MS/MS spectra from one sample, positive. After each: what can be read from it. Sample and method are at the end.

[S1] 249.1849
57.071 29 C4H9+ from *C(C)(C)C
81.070 2
95.086 3
98.913 1
105.070 2
107.086 2
121.101 3
137.060 14 C8H9O2+ (C8H16 lost)
161.096 3
171.116 2
175.112 2
189.164 1
193.122 84 C12H17O2+ from *c1cc(C(C)=O)cc(C(C)(C)C)c1O
217.121 2
222.079 2
231.173 2
234.141 1
249.185 100 precursor
Annotation: [M+H]+ of C16H24O2, probably 3',5'-Bis(tert-butyl)-4'-hydroxyacetophenone, CC(=O)c1cc(C(C)(C)C)c(O)c(C(C)(C)C)c1. Eluted at 599 s.
Ranked candidates for C16H24O2 [M+H]+: 3',5'-Bis(tert-butyl)-4'-hydroxyacetophenone, CC(=O)c1cc(C(C)(C)C)c(O)c(C(C)(C)C)c1: 0.74 | 1-(3,5-ditert-butyl-2-hydroxyphenyl)ethanone, CC(=O)c1cc(C(C)(C)C)cc(C(C)(C)C)c1O: 0.03 | 7-tert-butyl-2,2,8-trimethyl-3,4-dihydrochromen-6-ol, Cc1c2c(cc(O)c1C(C)(C)C)CCC(C)(C)O2: 0.03 | other: 0.20

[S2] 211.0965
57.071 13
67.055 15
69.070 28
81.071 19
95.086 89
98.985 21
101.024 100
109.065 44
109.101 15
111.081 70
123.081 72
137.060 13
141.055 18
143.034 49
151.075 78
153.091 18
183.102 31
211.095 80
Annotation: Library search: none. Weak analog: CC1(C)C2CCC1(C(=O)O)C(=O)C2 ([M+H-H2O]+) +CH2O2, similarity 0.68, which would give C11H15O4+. Formula candidates: C11H15O4+ 0.82. Top candidate: [M+H]+ of C11H14O4. If C11H15O4+: fragment formulas: 183.102 C10H15O3+, 153.091 C9H13O2+, 151.075 C9H11O2+, 143.034 C6H7O4+, 141.055 C7H9O3+, 137.060 C8H9O2+, 123.081 C8H11O+, 111.081 C7H11O+, 109.101 C8H13+, 109.065 C7H9O+, 101.024 C4H5O3+, 95.086 C7H11+, 81.071 C6H9+, 69.070 C5H9+, 67.055 C5H7+, 57.071 C4H9+. Precursor loses CO to 183.102, C2H4O2 to 151.075, C5H8 to 143.034. Eluted at 599 s.

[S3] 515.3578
57.071 66 C4H9+ from *C(C)(C)C
87.045 10 C4H7O2+
89.060 100
91.055 3
93.070 7 C7H9+
119.049 3
119.086 3
121.065 47 C8H9O+
133.086 35
135.081 3
147.081 14 C10H11O+
149.096 5 C10H13O+
163.112 3
165.091 18 C10H13O2+
177.112 5
209.117 4 C12H17O3+
233.190 26 C16H25O+ from *CCOc1ccc(C(C)(C)CC(C)(C)C)cc1
277.216 17 C18H29O2+ from *CCOCCOc1ccc(C(C)(C)CC(C)(C)C)cc1
Annotation: [M+H]+ of C28H50O8, probably CC(C)(C)CC(C)(C)c1ccc(OCCOCCOCCOCCOCCOCCOCCO)cc1. Likely class: Benzene and substituted derivatives. Eluted at 600 s.
Ranked candidates for C28H50O8 [M+H]+: CC(C)(C)CC(C)(C)c1ccc(OCCOCCOCCOCCOCCOCCOCCO)cc1: 0.72 | other: 0.28

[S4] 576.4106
57.071 57 C4H9+
87.045 11 C4H7O2+
89.060 100 C4H9O2+
93.071 4
121.065 27 C8H9O+
131.070 2
133.086 49 C6H13O3+
135.081 3
147.080 12 C10H11O+
149.096 5 C10H13O+
163.112 2
165.091 19 C10H13O2+
177.112 10 C8H17O4+
209.117 4 C12H17O3+
233.190 27 C16H25O+
277.216 29
321.242 3
447.259 3
Annotation: [M+NH4]+ of C30H54O9; best candidate, uncertain: Anapoe-X-114, CC(C)(C)CC(C)(C)c1ccc(OCCOCCOCCOCCOCCOCCOCCOCCO)cc1. Eluted at 600 s.
Ranked candidates for C30H54O9 [M+NH4]+: Anapoe-X-114, CC(C)(C)CC(C)(C)c1ccc(OCCOCCOCCOCCOCCOCCOCCOCCO)cc1: 0.53 | CCCCCCCCc1ccc(OCCOCCOCCOCCOCCOCCOCCOCCO)cc1: 0.11 | other: 0.36

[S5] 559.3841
57.071 72 C4H9+
73.065 3
74.097 4
87.045 12 C4H7O2+
89.060 100 C4H9O2+
93.070 8 C7H9+
121.065 35 C8H9O+
133.086 35 C6H13O3+
135.080 4
147.081 13 C10H11O+
149.096 6 C10H13O+
163.112 4
165.092 17 C10H13O2+
177.113 4
216.841 20
233.190 26 C16H25O+
277.216 23
303.331 6
Annotation: [M+H]+ of C30H54O9; best candidate, uncertain: Anapoe-X-114, CC(C)(C)CC(C)(C)c1ccc(OCCOCCOCCOCCOCCOCCOCCOCCO)cc1. Likely class: Benzene and substituted derivatives. Eluted at 601 s.
Ranked candidates for C30H54O9 [M+H]+: Anapoe-X-114, CC(C)(C)CC(C)(C)c1ccc(OCCOCCOCCOCCOCCOCCOCCOCCO)cc1: 0.70 | other: 0.30

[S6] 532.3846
57.071 59 C4H9+ from *C(C)(C)C
87.045 8 C4H7O2+
89.060 100
93.070 5 C7H9+
119.050 3
119.086 3
121.065 38 C8H9O+
133.086 52
147.081 13 C10H11O+
149.096 4
163.112 3
165.091 21 C10H13O2+
177.112 9
209.117 9 C12H17O3+
233.190 28 C16H25O+ from *CCOc1ccc(C(C)(C)CC(C)(C)C)cc1
277.216 26 C18H29O2+ from *CCOCCOc1ccc(C(C)(C)CC(C)(C)C)cc1
321.243 3
403.234 6 C20H35O8+ from *c1ccc(OCCOCCOCCOCCOCCOCCOCCO)cc1
Annotation: [M+NH4]+ of C28H50O8, probably CC(C)(C)CC(C)(C)c1ccc(OCCOCCOCCOCCOCCOCCOCCO)cc1. Likely class: Benzene and substituted derivatives. Eluted at 601 s.
Ranked candidates for C28H50O8 [M+NH4]+: CC(C)(C)CC(C)(C)c1ccc(OCCOCCOCCOCCOCCOCCOCCO)cc1: 0.78 | other: 0.22

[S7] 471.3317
57.071 69 C4H9+ from *C(C)(C)C
87.045 7 C4H7O2+
89.060 100
91.055 3
93.070 9 C7H9+
119.049 3
121.065 61 C8H9O+
133.086 38
135.080 3
147.081 14 C10H11O+
149.096 3
163.112 2
165.091 28 C10H13O2+
177.112 5
209.117 6 C12H17O3+
233.190 23 C16H25O+ from *CCOc1ccc(C(C)(C)CC(C)(C)C)cc1
277.216 18 C18H29O2+ from *CCOCCOc1ccc(C(C)(C)CC(C)(C)C)cc1
359.207 3
Annotation: [M+H]+ of C26H46O7, probably CC(C)(C)CC(C)(C)c1ccc(OCCOCCOCCOCCOCCOCCO)cc1. Likely class: Benzene and substituted derivatives. Eluted at 602 s.
Ranked candidates for C26H46O7 [M+H]+: CC(C)(C)CC(C)(C)c1ccc(OCCOCCOCCOCCOCCOCCO)cc1: 0.77 | other: 0.23

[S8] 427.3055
57.071 75 C4H9+
87.045 4 C4H7O2+
89.060 100
91.055 4 C7H7+
93.070 14 C7H9+
119.049 4
119.086 3
121.065 93 C8H9O+
133.086 37
135.080 2
147.081 13 C10H11O+
149.096 3
165.091 36 C10H13O2+
177.112 4
209.117 9 C12H17O3+
233.190 20 C16H25O+ (C8H18O5 lost)
277.216 11
315.180 7
Annotation: [M+H]+ of C24H42O6; best candidate, uncertain: CC(C)(C)CC(C)(C)c1ccc(OCCOCCOCCOCCOCCO)cc1. Likely class: Benzene and substituted derivatives. Eluted at 602 s.
Ranked candidates for C24H42O6 [M+H]+: CC(C)(C)CC(C)(C)c1ccc(OCCOCCOCCOCCOCCO)cc1: 0.69 | other: 0.31

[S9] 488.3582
57.071 65 C4H9+ from *C(C)(C)C
87.045 7 C4H7O2+
89.060 100
93.070 5 C7H9+
119.050 2
121.065 53 C8H9O+
133.086 49
147.081 12 C10H11O+
149.096 3
165.091 33 C10H13O2+
177.112 11
209.117 9 C12H17O3+
217.223 5
233.190 22 C16H25O+ from *CCOc1ccc(C(C)(C)CC(C)(C)C)cc1
271.155 3
277.216 25
359.206 15
471.334 3
Annotation: [M+NH4]+ of C26H46O7, probably CC(C)(C)CC(C)(C)c1ccc(OCCOCCOCCOCCOCCOCCO)cc1. Likely class: Benzene and substituted derivatives. Eluted at 602 s.
Ranked candidates for C26H46O7 [M+NH4]+: CC(C)(C)CC(C)(C)c1ccc(OCCOCCOCCOCCOCCOCCO)cc1: 0.78 | other: 0.22

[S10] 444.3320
57.071 73 C4H9+ from *C(C)(C)C
87.045 4 C4H7O2+
89.060 100
93.070 8 C7H9+
119.050 3
121.065 74 C8H9O+
133.086 55
147.081 12 C10H11O+
149.096 3
165.091 48 C10H13O2+
177.112 9
209.117 19 C12H17O3+
227.127 4
233.190 20 C16H25O+ from *CCOc1ccc(C(C)(C)CC(C)(C)C)cc1
271.154 3
277.216 18
315.180 44
427.305 4
Annotation: [M+NH4]+ of C24H42O6, probably CC(C)(C)CC(C)(C)c1ccc(OCCOCCOCCOCCOCCO)cc1. Likely class: Benzene and substituted derivatives. Eluted at 602 s.
Ranked candidates for C24H42O6 [M+NH4]+: CC(C)(C)CC(C)(C)c1ccc(OCCOCCOCCOCCOCCO)cc1: 0.77 | other: 0.23

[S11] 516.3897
57.071 13 C4H9+
58.074 2
74.097 100
75.100 24
89.060 6
121.064 3
133.086 3
165.092 2
277.218 2
343.129 2
359.207 2
398.201 2
456.561 1
Annotation: Tentative composition C28H54NO7+. Eluted at 603 s.

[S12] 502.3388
57.071 48 C4H9+
74.097 61
75.100 13
87.045 52 C4H7O2+
89.060 19 C4H9O2+
103.039 100 C4H7O3+
121.065 30 C8H9O+
131.070 28 C6H11O3+
133.086 13 C6H13O3+
135.081 18 C9H11O+
147.066 8 C6H11O4+
147.081 7 C10H11O+
165.091 17 C10H13O2+
175.097 7 C8H15O4+
179.107 12 C11H15O2+
233.190 12 C16H25O+
241.143 15
277.216 14
Annotation: Tentative composition C26H48NO8+. Eluted at 604 s.

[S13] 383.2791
57.071 75 C4H9+ from *C(C)(C)C
73.094 2
80.936 3
89.060 70
91.055 3
93.070 14 C7H9+
95.049 4 C6H7O+
120.878 2
121.065 100 C8H9O+
133.086 25
147.080 6 C10H11O+
165.091 41 C10H13O2+
183.102 4
209.117 7 C12H17O3+ (C10H22O2 lost)
217.813 15
233.189 9
271.154 19
303.319 3
Annotation: [M+H]+ of C22H38O5, probably Triton X-45(n=4), CC(C)(C)CC(C)(C)c1ccc(OCCOCCOCCOCCO)cc1. Likely class: Benzene and substituted derivatives. Eluted at 604 s.
Ranked candidates for C22H38O5 [M+H]+: Triton X-45(n=4), CC(C)(C)CC(C)(C)c1ccc(OCCOCCOCCOCCO)cc1: 0.76 | other: 0.24

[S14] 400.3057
55.055 8 C4H7+
57.071 100 C4H9+ from *C(C)(C)C
58.074 7
83.086 7 C6H11+
89.060 73
93.070 8 C7H9+
98.985 7
101.096 11 C6H13O+
102.100 6
121.065 82 C8H9O+
133.086 24
147.081 7 C10H11O+
165.091 44 C10H13O2+
199.073 12
209.118 11 C12H17O3+ (C10H25NO2 lost)
218.146 9
233.190 10
271.154 52
Annotation: [M+NH4]+ of C22H38O5, probably Triton X-45(n=4), CC(C)(C)CC(C)(C)c1ccc(OCCOCCOCCOCCO)cc1. Likely class: Benzene and substituted derivatives. Eluted at 604 s.
Ranked candidates for C22H38O5 [M+NH4]+: Triton X-45(n=4), CC(C)(C)CC(C)(C)c1ccc(OCCOCCOCCOCCO)cc1: 0.77 | other: 0.23

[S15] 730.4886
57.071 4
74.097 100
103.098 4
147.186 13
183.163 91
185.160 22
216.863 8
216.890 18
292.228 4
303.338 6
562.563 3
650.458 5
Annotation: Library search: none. Formula candidates: C42H68NO9+ 0.36. Fragments with one fitting formula: 74.097 C4H12N+. Eluted at 606 s.

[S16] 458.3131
57.071 62 C4H9+
71.086 52 C5H11+
74.097 70
75.100 10
87.045 76 C4H7O2+
89.060 32
103.039 100 C4H7O3+
121.065 57 C8H9O+
131.070 14 C6H11O3+
135.081 50 C9H11O+
147.080 9 C10H11O+
149.096 21 C10H13O+
165.091 22 C10H13O2+
177.091 22 C11H13O2+
179.107 17 C11H15O2+
197.117 43 C11H17O3+
209.118 15 C12H17O3+
265.143 9
Annotation: Tentative composition C24H44NO7+. Eluted at 606 s.

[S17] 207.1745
69.071 5 C5H9+ (C9H14O lost)
81.071 6 C6H9+ (C8H14O lost)
83.050 6 C5H7O+ (C9H16 lost)
95.086 9 C7H11+ (C7H12O lost)
107.086 4 C8H11+ (C6H12O lost)
109.102 22 C8H13+ (C6H10O lost)
111.081 4 C7H11O+ (C7H12 lost)
115.964 20
119.086 9 C9H11+ (C5H12O lost)
121.102 4 C9H13+ (C5H10O lost)
123.081 8 C8H11O+ (C6H12 lost)
133.101 5 C10H13+ (C4H10O lost)
133.975 6
137.096 17 C9H13O+ (C5H10 lost)
147.117 5 C11H15+ (C3H8O lost)
151.111 5 C10H15O+ (C4H8 lost)
189.164 11 C14H21+ (H2O lost)
207.174 100 precursor
Annotation: Ion C14H23O+, likely [M+H]+ of C14H22O; structure open. Eluted at 606 s.

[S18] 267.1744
57.071 3 C4H9+
67.055 4 C5H7+
69.070 5 C5H9+ (C14H14O lost)
81.070 4 C6H9+ (C13H14O lost)
95.086 6 C7H11+ (C12H12O lost)
98.985 16
109.102 3 C8H13+ (C11H10O lost)
119.086 3 C9H11+ (C10H12O lost)
161.060 13
211.112 3 C15H15O+ (C4H8 lost)
221.824 4
225.127 5 C16H17O+ (C3H6 lost)
235.132 3
238.101 2
249.128 3
249.163 3
252.151 4 C18H20O+•
267.174 100 precursor
Annotation: Tentative composition C19H23O+. This ion alone may not settle the call. Eluted at 607 s.

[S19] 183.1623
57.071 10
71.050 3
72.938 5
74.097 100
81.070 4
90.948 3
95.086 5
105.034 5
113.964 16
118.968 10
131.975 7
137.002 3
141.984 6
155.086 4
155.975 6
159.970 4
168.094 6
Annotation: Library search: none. No formula scored well. Fragments with one fitting formula: 74.097 C4H12N+. Eluted at 609 s.

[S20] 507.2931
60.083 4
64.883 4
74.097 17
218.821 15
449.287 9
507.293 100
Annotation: Tentative composition C26H44NaO8+. A better scan would help confirm this. Eluted at 609 s.

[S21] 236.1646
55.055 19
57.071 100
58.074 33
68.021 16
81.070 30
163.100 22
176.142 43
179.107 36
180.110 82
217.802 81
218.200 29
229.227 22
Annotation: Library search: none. No formula scored well. Fragments with one fitting formula: 81.070 C6H9+, 55.055 C4H7+. Eluted at 610 s.

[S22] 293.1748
57.071 18 C4H9+
69.071 6 C5H9+
74.097 6
80.948 11
81.071 8 C6H9+
98.891 5
107.086 9 C8H11+ (C9H14O4 lost)
109.101 7 C8H13+ (C9H12O4 lost)
135.081 6 C9H11O+ (C8H14O3 lost)
145.102 5 C11H13+ (C6H12O4 lost)
149.024 17 C8H5O3+ (C9H20O lost)
150.835 5
177.091 11 C11H13O2+ (C6H12O2 lost)
219.115 7
219.138 100 C14H19O2+ (C3H6O2 lost)
255.839 5
261.150 9 C16H21O3+ (CH4O lost)
Annotation: Ion C17H25O4+, likely [M+H]+ of C17H24O4; structure open. Eluted at 610 s.

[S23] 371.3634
57.071 14 C4H9+
73.047 12
74.097 100 C4H12N+
91.058 17
109.102 8 C8H13+
121.101 8 C9H13+
210.975 7
285.012 9
Annotation: Tentative composition C22H47N2O2+. Eluted at 611 s.

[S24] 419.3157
57.071 35 C4H9+
71.086 59 C5H11+
74.097 16
83.924 3
85.102 28 C6H13+
111.045 3
128.072 5
149.024 63 C8H5O3+
156.138 32
163.111 5
184.133 100
201.160 25
208.195 4
210.976 5
219.175 69 C15H23O+
303.321 5
Annotation: Ion C26H43O4+, likely [M+H]+ of C26H42O4; structure open. Likely class: Benzene and substituted derivatives. Eluted at 612 s.
Ranked candidates for C26H42O4 [M+H]+: Maxacalcitol, C=C1C(=CC=C2CCCC3(C)C2CCC3C(C)OCCC(C)(C)O)CC(O)CC1O: 0.27 | Octyl decyl phthalate, CCCCCCCCCCOC(=O)c1ccccc1C(=O)OCCCCCCCC: 0.07 | Diisononyl phthalate, CC(C)CCCCCCOC(=O)c1ccccc1C(=O)OCCCCCCC(C)C: 0.06 | bis(2-ethylheptyl) benzene-1,2-dicarboxylate, CCCCCC(CC)COC(=O)c1ccccc1C(=O)OCC(CC)CCCCC: 0.03 | other: 0.57

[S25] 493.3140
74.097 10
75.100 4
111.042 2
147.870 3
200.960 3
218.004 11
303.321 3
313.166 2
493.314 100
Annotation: Tentative composition C26H46NaO7+. This ion alone may not settle the call. Eluted at 613 s.

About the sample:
Source given for the study: environmental samples
Mass spectrometer: Q Exactive HF
Preparation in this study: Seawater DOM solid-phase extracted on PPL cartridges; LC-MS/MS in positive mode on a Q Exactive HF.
Extract: PPL solid-phase extraction
Setting: incubation experiment E2
Material: seawater dissolved organic matter
Method: LC-MS/MS positive mode, Q Exactive HF
Dataset: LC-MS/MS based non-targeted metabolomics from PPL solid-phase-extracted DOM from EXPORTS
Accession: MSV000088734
